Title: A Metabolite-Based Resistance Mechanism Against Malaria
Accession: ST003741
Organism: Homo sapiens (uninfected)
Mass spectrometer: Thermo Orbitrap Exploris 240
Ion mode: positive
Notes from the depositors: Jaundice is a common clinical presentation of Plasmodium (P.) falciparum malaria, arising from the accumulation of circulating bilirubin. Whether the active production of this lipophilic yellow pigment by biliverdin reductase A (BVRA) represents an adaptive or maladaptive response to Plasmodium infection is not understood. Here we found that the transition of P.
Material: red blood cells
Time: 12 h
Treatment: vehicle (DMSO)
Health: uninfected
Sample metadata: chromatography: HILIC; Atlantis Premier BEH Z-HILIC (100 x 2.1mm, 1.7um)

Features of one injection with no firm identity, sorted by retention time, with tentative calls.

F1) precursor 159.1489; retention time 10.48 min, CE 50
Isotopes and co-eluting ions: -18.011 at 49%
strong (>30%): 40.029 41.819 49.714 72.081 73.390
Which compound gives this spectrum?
The ion is C8H19N2O+. This scan alone may not settle the call. Some main peaks are unassigned, so the spectrum may be mixed.

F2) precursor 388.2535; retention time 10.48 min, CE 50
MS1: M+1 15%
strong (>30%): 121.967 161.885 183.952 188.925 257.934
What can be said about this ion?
Ion formula probably C16H38NO9+. This scan alone may not settle the call. Some main peaks are unassigned, so the spectrum may be mixed.

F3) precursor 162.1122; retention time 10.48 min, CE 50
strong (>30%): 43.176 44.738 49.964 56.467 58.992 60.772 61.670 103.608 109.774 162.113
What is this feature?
The ion is C7H16NO3+. This scan alone may not settle the call. Some main peaks are unassigned, so the spectrum may be mixed. The spectrum may be mixed.

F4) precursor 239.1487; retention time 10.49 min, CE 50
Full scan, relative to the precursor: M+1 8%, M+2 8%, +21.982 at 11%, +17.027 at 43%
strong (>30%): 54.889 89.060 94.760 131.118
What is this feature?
The ion is C10H23O6+. This scan alone may not settle the call.

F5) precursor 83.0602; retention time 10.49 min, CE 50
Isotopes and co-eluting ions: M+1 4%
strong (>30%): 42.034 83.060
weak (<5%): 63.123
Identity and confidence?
The ion is C4H7N2+. This scan alone may not settle the call. Confidence 0.98.
Peak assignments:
  83.060 C4H7N2+ precursor
  42.034 C2H4N+

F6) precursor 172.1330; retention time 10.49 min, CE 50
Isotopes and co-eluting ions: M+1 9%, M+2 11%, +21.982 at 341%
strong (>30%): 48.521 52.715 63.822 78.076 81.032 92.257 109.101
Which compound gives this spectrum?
The ion is C9H18NO2+. Some main peaks are unassigned, so the spectrum may be mixed.

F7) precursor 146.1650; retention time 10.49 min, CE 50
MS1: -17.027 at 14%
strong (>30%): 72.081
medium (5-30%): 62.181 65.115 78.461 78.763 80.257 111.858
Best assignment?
[M+H]+ of C7H19N3, probably spermidine, NCCCCNCCCN. This scan alone may not settle the call. Confidence 0.88.
Chance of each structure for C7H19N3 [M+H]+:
  spermidine, NCCCCNCCCN 88%
  other 12%
Peak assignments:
  72.081 C4H10N+ (*CCCCN)

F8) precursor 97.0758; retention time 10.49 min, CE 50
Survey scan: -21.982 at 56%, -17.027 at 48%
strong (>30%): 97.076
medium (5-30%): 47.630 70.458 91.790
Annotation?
The ion is C5H9N2+. This scan alone may not settle the call.

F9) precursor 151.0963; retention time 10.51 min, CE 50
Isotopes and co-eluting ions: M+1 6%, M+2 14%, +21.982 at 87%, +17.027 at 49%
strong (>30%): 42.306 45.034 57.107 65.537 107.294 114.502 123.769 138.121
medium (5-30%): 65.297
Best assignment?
The ion is C6H15O4+. This scan alone may not settle the call. Some main peaks are unassigned, so the spectrum may be mixed.

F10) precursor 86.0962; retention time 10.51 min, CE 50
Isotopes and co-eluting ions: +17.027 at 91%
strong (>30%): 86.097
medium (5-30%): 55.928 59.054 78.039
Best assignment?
Ion formula probably C5H12N+. May be an in-source fragment.

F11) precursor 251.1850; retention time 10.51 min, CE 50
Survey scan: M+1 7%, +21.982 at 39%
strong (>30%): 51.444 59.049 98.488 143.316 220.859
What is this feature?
The ion is C12H27O5+. This scan alone may not settle the call. Some main peaks are unassigned, so the spectrum may be mixed.

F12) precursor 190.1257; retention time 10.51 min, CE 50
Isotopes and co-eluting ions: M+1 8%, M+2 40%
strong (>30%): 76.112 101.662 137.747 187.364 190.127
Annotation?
The ion is C9H20NOS+. This scan alone may not settle the call. Some main peaks are unassigned, so the spectrum may be mixed.

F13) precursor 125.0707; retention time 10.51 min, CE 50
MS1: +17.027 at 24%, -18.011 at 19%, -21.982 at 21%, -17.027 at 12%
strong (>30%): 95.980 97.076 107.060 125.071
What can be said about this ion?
C6H9N2O+; most likely C6H8N2O as [M+H]+. No structure assigned. Confidence 0.85.
Chance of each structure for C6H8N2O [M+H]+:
  2,6-dimethyl-2H-pyrazin-5-one, CC1=NC(C)C=NC1=O 7%
  N-(2,3-dihydropyridin-5-yl)formamide, O=CNC1=CCCN=C1 3%
  other 90%
Peak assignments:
  125.071 C6H9N2O+ precursor
  107.060 C6H7N2+
  97.076 C5H9N2+

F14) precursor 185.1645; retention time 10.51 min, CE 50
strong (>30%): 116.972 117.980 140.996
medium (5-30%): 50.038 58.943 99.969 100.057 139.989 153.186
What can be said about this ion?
Likely inorganic or metal-containing ion. This scan alone may not settle the call. Confidence 0.78. The spectrum may be mixed.

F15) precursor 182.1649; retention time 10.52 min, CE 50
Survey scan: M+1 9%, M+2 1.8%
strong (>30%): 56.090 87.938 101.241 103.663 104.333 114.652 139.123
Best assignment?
The ion is C10H20N3+. This scan alone may not settle the call. Some main peaks are unassigned, so the spectrum may be mixed.

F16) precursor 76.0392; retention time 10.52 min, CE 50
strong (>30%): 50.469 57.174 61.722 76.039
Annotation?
Ion formula probably C2H6NO2+. This scan alone may not settle the call. Some main peaks are unassigned, so the spectrum may be mixed.
